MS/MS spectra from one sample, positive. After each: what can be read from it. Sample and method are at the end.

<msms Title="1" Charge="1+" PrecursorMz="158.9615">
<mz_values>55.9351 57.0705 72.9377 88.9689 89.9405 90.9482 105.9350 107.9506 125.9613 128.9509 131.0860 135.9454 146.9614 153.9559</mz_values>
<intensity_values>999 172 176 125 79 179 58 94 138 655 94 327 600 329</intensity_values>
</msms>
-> Likely inorganic or metal-containing ion. Eluted at 188 s.

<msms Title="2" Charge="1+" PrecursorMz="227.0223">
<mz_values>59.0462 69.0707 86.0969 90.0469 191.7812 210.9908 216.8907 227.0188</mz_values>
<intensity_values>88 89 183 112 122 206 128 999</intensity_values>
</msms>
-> Likely inorganic or metal-containing ion. A better scan would help confirm this. Eluted at 188 s.

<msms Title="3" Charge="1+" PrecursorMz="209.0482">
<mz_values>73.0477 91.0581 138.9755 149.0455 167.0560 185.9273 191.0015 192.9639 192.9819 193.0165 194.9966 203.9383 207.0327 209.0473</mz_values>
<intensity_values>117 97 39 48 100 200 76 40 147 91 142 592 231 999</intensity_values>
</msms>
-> Likely inorganic or metal-containing ion. A better scan would help confirm this. Eluted at 189 s.

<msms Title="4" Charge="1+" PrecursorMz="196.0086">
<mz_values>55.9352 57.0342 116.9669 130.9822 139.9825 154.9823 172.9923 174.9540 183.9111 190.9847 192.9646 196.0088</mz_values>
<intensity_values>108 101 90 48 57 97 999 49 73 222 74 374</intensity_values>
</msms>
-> Likely inorganic or metal-containing ion. Eluted at 189 s.

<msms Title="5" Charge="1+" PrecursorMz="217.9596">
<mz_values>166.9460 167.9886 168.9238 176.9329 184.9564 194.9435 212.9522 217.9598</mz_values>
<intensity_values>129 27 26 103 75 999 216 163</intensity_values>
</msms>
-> Likely inorganic or metal-containing ion. Eluted at 191 s.

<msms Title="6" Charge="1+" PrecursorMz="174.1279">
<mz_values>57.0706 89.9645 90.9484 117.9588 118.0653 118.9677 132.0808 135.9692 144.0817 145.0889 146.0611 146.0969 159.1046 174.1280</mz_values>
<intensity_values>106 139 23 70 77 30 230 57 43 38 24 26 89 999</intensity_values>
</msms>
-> [M+H]+ of C12H15N; best candidate, uncertain: 2,2,4-Trimethyl-1,2-dihydroquinoline, CC1=CC(C)(C)Nc2ccccc21. Eluted at 192 s.
Assigned peaks: 174.1280: C12H16N+ precursor | 159.1046: C11H13N+• | 146.0969: C10H12N+ (C2H4 lost) | 145.0889: C10H11N+• | 144.0817: C10H10N+ (C2H6 lost) | 132.0808: C9H10N+ (C3H6 lost) | 118.0653: C8H8N+ (C4H8 lost) | 57.0706: C4H9+
Ranked candidates for C12H15N [M+H]+: 2,2,4-Trimethyl-1,2-dihydroquinoline, CC1=CC(C)(C)Nc2ccccc21 60% | 3-tert-butyl-1H-indole, CC(C)(C)c1c[nH]c2ccccc12 6% | 2-tert-butyl-3H-indole, CC(C)(C)C1=Nc2ccccc2C1 4% | something else 30%

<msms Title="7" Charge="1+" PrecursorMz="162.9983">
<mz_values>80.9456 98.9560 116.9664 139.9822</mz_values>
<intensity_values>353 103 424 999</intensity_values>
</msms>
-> Likely inorganic or metal-containing ion. Eluted at 192 s.

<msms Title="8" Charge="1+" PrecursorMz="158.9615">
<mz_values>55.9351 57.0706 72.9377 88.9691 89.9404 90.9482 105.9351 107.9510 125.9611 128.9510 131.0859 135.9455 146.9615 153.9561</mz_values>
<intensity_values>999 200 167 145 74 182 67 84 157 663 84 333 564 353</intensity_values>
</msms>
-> Likely inorganic or metal-containing ion. Eluted at 193 s.

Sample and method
Species: Stanieria cyanosphaera SAG 33.87
Mass spectrometer: Q Exactive HF
Study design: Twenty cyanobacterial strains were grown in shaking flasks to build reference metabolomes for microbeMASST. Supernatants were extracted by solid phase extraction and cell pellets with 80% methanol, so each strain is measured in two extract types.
Material: cell pellet
Setting: shaking flask culture
Extract: 80% methanol
Study: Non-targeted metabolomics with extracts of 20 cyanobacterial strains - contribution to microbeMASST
